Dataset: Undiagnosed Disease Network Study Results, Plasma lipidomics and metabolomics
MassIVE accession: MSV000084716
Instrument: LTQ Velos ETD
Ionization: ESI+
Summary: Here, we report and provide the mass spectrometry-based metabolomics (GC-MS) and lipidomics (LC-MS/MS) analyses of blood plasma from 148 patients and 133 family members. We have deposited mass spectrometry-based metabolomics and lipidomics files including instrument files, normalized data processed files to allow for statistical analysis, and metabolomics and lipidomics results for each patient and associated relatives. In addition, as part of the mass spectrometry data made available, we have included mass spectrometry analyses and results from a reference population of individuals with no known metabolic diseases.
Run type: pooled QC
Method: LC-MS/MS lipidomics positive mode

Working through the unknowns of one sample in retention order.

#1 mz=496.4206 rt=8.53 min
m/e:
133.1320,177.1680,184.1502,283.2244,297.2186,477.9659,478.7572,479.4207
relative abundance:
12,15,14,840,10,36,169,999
Ion formula C26H58NO7+; adduct and structure open. This scan alone may not settle the call. Much of the strong signal is not assigned to this ion.

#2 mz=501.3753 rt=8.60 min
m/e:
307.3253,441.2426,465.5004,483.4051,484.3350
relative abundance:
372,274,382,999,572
Ion formula C26H54NaO7+; adduct and structure open. Another ion of the same compound would help confirm this.

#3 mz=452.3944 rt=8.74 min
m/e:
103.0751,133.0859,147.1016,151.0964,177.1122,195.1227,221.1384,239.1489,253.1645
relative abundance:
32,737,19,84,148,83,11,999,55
Tentatively CCCCCCCCCCCCCCOCCOCCOCCOCCOCCO or a related isomer (C24H50O6, [M+NH4]+). Likely class: Organooxygen compounds. Confidence 0.50.
Ranked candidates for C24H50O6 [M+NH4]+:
- CCCCCCCCCCCCCCOCCOCCOCCOCCOCCO 43%
- CCCCCCCCCCCCC(C)OCCOCCOCCOCCOCCO (in silico) 5%
- none of these 52%
Annotated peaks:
- 253.1645: C11H25O6+
- 239.1489: C10H23O6+
- 195.1227: C8H19O5+
- 151.0964: C6H15O4+

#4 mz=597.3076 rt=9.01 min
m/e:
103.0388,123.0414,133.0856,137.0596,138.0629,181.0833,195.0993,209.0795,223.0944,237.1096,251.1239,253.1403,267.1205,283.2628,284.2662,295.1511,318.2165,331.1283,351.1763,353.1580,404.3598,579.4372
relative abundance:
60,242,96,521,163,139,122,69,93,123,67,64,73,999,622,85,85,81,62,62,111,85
Fragments with one fitting formula: 133.0856 C6H13O3+, 103.0388 C4H7O3+.

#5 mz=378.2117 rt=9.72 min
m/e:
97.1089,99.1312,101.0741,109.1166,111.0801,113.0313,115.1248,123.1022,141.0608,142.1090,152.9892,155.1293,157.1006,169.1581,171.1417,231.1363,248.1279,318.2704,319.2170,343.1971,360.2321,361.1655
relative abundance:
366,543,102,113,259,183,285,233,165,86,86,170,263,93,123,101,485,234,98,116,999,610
Fragments with one fitting formula: 157.1006 C12H13+, 155.1293 C7H15N4+.

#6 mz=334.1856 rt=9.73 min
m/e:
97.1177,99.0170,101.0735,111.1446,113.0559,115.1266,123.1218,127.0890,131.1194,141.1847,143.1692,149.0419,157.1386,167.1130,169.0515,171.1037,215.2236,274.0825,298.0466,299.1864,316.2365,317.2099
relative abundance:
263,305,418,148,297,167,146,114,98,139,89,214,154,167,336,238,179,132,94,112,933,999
Ion formula C15H28NO7+; adduct and structure open. This scan alone may not settle the call.

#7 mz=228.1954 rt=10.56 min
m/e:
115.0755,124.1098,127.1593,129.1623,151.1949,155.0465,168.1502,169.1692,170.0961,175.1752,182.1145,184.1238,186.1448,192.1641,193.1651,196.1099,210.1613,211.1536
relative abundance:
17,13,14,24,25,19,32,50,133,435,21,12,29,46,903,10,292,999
Best ion formula, uncertain: C13H26NO2+. This scan alone may not settle the call. Much of the strong signal is not assigned to this ion.

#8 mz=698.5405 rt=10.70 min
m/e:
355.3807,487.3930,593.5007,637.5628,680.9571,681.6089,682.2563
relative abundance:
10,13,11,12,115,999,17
Likely inorganic or metal-containing ion. Confidence 0.65.

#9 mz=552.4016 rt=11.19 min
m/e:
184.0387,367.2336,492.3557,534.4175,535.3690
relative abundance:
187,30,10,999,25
Ion formula C28H59NO7P+; adduct and structure open. This scan alone may not settle the call. Much of the strong signal is not assigned to this ion.

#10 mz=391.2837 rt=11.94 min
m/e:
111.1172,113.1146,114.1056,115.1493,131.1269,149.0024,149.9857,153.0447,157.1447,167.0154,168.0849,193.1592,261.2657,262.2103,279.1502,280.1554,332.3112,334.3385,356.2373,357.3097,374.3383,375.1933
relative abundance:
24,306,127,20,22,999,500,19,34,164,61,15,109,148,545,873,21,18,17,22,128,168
Best ion formula, uncertain: C24H39O4+. This scan alone may not settle the call. Much of the strong signal is not assigned to this ion.

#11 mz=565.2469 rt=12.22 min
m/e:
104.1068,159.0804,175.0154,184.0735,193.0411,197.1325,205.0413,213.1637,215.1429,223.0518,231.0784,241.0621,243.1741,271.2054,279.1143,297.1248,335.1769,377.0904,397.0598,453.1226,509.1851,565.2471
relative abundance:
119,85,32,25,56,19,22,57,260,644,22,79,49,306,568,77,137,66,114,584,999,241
Best ion formula, uncertain: C29H43O7P2+. Confidence 0.58.
Annotated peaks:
- 565.2471: C29H43O7P2+ precursor
- 509.1851: C25H35O7P2+ loss of C4H8
- 453.1226: C21H27O7P2+
- 397.0598: C17H19O7P2+
- 377.0904: C15H23O7P2+
- 335.1769: C19H28O3P+
- 297.1248: C15H22O4P+
- 279.1143: C15H20O3P+
- 271.2054: C19H27O+
- 243.1741: C17H23O+
- 241.0621: C11H14O4P+
- 223.0518: C11H12O3P+
- 215.1429: C15H19O+
- 213.1637: C16H21+
- 159.0804: C11H11O+

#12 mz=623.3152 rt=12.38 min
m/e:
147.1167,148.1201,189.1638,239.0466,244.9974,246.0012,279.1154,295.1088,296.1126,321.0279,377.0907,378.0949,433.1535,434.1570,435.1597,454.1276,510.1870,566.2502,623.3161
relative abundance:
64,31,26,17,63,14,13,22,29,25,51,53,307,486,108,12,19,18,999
Best ion formula, uncertain: C33H51O7P2+. The selected precursor is its M+2 isotope peak.

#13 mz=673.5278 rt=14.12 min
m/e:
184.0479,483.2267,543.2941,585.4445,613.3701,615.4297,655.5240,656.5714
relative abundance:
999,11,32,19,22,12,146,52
Best ion formula, uncertain: C37H74N2O6P+. This scan alone may not settle the call.

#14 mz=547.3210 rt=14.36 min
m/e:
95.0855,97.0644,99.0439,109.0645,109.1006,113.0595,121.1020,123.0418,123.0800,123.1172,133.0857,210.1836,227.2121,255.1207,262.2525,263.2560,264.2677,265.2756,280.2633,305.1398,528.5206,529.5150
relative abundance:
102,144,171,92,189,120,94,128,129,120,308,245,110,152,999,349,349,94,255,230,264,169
Fragments with one fitting formula: 133.0857 C6H13O3+, 123.1172 C9H15+, 113.0595 C6H9O2+, 109.1006 C8H13+, 109.0645 C7H9O+, 99.0439 C5H7O2+, 95.0855 C7H11+.

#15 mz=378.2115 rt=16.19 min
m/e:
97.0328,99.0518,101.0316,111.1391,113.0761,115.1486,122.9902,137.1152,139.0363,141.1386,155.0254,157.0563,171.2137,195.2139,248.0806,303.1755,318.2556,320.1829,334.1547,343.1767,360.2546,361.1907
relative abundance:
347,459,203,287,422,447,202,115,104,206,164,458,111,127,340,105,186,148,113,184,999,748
Best ion formula, uncertain: C17H32NO8+. This scan alone may not settle the call.
